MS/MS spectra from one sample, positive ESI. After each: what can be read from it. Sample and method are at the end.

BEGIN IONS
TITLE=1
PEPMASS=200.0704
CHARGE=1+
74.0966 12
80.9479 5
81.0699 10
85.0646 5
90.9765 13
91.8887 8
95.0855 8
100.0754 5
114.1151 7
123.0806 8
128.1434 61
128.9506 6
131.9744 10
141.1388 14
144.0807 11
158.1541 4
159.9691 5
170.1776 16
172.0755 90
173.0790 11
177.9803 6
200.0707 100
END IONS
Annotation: Neutral losses: CO to 172.0755. Ion formula probably C12H10NO2+. This spectrum alone may not be enough to confirm it. Retention time: 375 s.

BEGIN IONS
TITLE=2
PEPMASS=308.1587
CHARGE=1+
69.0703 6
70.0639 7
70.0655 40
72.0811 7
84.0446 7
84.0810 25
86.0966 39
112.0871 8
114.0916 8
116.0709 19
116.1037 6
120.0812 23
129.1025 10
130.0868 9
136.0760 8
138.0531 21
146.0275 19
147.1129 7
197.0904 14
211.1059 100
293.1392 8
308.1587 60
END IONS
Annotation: C13H23N3NaO4+; most likely C13H23N3O4 as [M+Na]+. No structure assigned. Retention time: 125 s.

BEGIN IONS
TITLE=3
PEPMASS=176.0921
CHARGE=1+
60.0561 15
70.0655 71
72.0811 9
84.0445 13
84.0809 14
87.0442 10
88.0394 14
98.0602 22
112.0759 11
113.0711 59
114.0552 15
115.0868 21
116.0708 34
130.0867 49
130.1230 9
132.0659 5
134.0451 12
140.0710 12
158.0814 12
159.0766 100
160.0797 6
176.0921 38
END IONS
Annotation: Neutral losses: H2O to 158.0814, C3H6 to 134.0451, CH2O2 to 130.0867, C2H4O2 to 116.0708. C7H14NO4+; most likely C7H13NO4 as [M+H]+. No structure assigned. Retention time: 18 s.
Candidates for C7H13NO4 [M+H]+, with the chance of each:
CC(CC(=O)O)NC(C)C(=O)O: 0.24
Spermidic acid, O=C(O)CCCNCCC(=O)O: 0.11
none of these: 0.65

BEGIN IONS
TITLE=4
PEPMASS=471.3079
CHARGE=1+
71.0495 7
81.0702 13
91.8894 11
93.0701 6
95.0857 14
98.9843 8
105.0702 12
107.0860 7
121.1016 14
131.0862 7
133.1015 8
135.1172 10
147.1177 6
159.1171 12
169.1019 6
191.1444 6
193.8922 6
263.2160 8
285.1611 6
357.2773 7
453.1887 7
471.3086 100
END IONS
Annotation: Ion formula probably C27H44NaO5+. This ion alone may not settle the call. Retention time: 247 s.

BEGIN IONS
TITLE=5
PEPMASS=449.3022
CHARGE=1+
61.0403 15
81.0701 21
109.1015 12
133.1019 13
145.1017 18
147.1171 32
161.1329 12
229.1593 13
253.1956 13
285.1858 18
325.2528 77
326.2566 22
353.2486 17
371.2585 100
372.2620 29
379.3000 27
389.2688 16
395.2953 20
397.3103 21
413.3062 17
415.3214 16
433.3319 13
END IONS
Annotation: By mass alone: 161.1329 C12H17+, 147.1171 C11H15+, 145.1017 C11H13+, 133.1019 C10H13+, 109.1015 C8H13+, 81.0701 C6H9+. Ranked ion formulas (unconfirmed): C25H41N2O5+ (score 0.10, explains 73%). Retention time: 285 s.

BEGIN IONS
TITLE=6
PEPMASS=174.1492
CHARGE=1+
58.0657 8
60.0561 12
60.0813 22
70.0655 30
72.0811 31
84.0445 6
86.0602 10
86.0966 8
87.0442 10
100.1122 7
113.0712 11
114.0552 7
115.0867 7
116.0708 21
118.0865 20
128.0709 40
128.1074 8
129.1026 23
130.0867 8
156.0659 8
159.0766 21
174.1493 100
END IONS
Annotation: Neutral losses: C2H6O to 128.1074, C4H8 to 118.0865. Ion formula C9H20NO2+; adduct and structure open. Retention time: 25 s.

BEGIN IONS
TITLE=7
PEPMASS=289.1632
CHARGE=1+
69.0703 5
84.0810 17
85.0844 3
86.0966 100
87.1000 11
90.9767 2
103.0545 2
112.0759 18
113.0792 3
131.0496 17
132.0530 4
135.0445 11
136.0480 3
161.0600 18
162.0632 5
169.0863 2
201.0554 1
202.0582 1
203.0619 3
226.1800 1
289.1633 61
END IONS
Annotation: [M+H]+ of C17H21NO3; a weak lead is Piperanine, O=C(C=CCCc1ccc2c(c1)OCO2)N1CCCCC1 or something close to it. What was isolated is the M+1 isotope of that ion. Retention time: 279 s.

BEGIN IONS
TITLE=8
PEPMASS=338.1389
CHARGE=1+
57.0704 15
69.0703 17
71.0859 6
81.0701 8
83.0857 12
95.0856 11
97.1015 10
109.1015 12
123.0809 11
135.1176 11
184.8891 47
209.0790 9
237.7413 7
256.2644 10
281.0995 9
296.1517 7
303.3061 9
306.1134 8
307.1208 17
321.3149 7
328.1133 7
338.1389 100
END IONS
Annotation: Neutral losses: CH4O to 306.1134. By mass alone: 135.1176 C10H15+, 123.0809 C8H11O+, 109.1015 C8H13+, 97.1015 C7H13+, 95.0856 C7H11+, 83.0857 C6H11+, 69.0703 C5H9+, 57.0704 C4H9+. Retention time: 426 s.

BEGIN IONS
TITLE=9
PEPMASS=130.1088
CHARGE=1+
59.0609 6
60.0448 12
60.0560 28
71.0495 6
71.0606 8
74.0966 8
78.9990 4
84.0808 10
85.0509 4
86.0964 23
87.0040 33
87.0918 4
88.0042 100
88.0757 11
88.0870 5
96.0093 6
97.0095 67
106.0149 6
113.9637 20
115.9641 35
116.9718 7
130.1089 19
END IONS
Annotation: Ion formula probably C4H12N5+. Much of the strong signal is not assigned to this ion. Retention time: 378 s.

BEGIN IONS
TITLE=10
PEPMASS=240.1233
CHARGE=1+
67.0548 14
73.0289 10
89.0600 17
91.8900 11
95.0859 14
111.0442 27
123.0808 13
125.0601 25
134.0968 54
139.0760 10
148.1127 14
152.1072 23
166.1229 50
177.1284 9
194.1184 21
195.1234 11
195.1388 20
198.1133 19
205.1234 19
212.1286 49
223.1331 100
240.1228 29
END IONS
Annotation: Neutral losses: CO to 212.1286, C2H2O to 198.1133, CH2O2 to 194.1184, C2H2O3 to 166.1229. Fragment formulas: 212.1286 C11H18NO3+, 166.1229 C10H16NO+, 134.0968 C9H12N+. Ion formula C12H18NO4+; adduct and structure open. Retention time: 187 s.

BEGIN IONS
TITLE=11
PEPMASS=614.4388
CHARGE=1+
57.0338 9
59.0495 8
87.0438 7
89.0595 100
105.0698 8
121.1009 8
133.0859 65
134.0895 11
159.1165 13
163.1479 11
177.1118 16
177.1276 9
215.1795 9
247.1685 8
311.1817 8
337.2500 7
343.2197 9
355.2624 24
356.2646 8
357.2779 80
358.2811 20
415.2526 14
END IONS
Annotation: By mass alone: 163.1479 C12H19+, 133.0859 C6H13O3+, 121.1009 C9H13+, 105.0698 C8H9+, 89.0595 C4H9O2+, 87.0438 C4H7O2+, 59.0495 C3H7O+, 57.0338 C3H5O+. Retention time: 374 s.

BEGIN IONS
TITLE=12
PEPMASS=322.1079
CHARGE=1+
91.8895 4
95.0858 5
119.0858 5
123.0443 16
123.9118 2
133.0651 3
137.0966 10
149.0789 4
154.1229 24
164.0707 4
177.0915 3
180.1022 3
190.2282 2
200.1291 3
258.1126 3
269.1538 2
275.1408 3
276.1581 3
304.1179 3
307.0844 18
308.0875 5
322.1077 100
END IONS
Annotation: Ion formula probably C19H16NO4+. Retention time: 193 s.

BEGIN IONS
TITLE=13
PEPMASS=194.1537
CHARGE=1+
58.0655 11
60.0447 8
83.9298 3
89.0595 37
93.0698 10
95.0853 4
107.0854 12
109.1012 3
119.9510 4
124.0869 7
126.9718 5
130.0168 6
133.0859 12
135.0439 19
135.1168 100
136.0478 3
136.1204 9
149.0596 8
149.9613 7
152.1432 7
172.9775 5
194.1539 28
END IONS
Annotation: Ion formula probably C12H20NO+. This spectrum alone may not be enough to confirm it. Retention time: 373 s.

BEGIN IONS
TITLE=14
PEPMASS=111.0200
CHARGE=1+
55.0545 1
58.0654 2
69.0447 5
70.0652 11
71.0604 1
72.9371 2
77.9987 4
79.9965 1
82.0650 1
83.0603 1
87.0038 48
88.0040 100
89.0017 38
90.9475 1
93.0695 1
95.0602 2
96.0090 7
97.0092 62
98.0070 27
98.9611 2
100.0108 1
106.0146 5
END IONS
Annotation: No confident match or formula. Retention time: 383 s.

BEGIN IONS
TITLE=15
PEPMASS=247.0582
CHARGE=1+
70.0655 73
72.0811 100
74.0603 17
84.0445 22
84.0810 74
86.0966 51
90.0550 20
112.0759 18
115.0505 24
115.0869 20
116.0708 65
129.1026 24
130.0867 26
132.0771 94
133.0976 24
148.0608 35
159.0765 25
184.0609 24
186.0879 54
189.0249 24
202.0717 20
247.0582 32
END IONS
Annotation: By mass alone: 159.0765 C6H11N2O3+, 148.0608 C5H10NO4+, 130.0867 C6H12NO2+, 116.0708 C5H10NO2+, 86.0966 C5H12N+, 84.0810 C5H10N+, 72.0811 C4H10N+, 70.0655 C4H8N+. Retention time: 17 s.

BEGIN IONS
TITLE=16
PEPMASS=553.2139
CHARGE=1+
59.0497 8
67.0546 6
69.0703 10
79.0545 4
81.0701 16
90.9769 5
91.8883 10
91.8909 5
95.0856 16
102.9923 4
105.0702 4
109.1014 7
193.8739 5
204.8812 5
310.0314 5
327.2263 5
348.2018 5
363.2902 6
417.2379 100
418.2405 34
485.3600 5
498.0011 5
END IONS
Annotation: By mass alone: 109.1014 C8H13+, 95.0856 C7H11+, 81.0701 C6H9+, 69.0703 C5H9+, 67.0546 C5H7+, 59.0497 C3H7O+. Retention time: 363 s.

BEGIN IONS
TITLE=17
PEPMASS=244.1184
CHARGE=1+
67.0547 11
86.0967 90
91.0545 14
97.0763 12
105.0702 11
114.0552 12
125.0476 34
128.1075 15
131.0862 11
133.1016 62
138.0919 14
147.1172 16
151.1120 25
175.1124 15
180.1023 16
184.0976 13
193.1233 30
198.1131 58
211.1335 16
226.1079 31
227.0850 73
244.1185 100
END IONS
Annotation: Neutral losses: H2O to 226.1079, CH2O2 to 198.1131, C2H4O2 to 184.0976, CH2O2 + H2O to 180.1023. Main product ions: 226.1079 C11H16NO4+, 198.1131 C10H16NO3+, 180.1023 C10H14NO2+, 151.1120 C10H15O+, 133.1016 C10H13+, 86.0967 C5H12N+. C11H18NO5+; most likely C11H17NO5 as [M+H]+. No structure assigned. Likely class: Carboxylic acids and derivatives. Retention time: 146 s.

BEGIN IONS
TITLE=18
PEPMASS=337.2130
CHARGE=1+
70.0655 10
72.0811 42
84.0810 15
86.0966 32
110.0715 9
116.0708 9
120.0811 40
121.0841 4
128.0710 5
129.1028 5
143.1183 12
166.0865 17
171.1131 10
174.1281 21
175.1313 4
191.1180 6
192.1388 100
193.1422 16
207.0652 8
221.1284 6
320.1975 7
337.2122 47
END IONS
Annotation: Fragment formulas: 192.1388 C12H18NO+, 72.0811 C4H10N+. C18H29N2O4+; most likely C18H28N2O4 as [M+H]+. No structure assigned. Retention time: 145 s.

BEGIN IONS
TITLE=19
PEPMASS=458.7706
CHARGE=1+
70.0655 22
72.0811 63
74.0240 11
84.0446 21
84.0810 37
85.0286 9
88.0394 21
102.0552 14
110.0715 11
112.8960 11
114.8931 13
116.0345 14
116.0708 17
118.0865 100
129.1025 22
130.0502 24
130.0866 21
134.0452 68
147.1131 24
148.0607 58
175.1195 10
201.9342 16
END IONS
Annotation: By mass alone: 148.0607 C5H10NO4+, 147.1131 C6H15N2O2+, 130.0502 C5H8NO3+, 129.1025 C6H13N2O+, 118.0865 C5H12NO2+, 84.0810 C5H10N+, 72.0811 C4H10N+, 70.0655 C4H8N+. Retention time: 15 s.

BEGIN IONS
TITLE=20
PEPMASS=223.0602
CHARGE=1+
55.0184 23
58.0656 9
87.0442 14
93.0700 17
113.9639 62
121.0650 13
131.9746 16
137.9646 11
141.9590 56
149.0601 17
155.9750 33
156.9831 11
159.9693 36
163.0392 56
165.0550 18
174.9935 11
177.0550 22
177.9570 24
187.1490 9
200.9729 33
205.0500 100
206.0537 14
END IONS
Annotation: Neutral losses: H2O to 205.0500, CH2O2 to 177.0550, C2H4O2 to 163.0392, C2H2O3 to 149.0601. Assigned ions: 205.0500 C11H9O4+, 177.0550 C10H9O3+, 165.0550 C9H9O3+, 163.0392 C9H7O3+, 149.0601 C9H9O2+, 55.0184 C3H3O+. C11H11O5+; most likely C11H10O5 as [M+H]+. No structure assigned. Much of the strong signal is not assigned to this ion. Retention time: 226 s.

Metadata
Sample origin: Homo sapiens
Acquired on: Q Exactive
Preparation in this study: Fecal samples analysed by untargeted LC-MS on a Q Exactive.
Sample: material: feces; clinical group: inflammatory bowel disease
Study: IBD Stool Samples Metabolomics
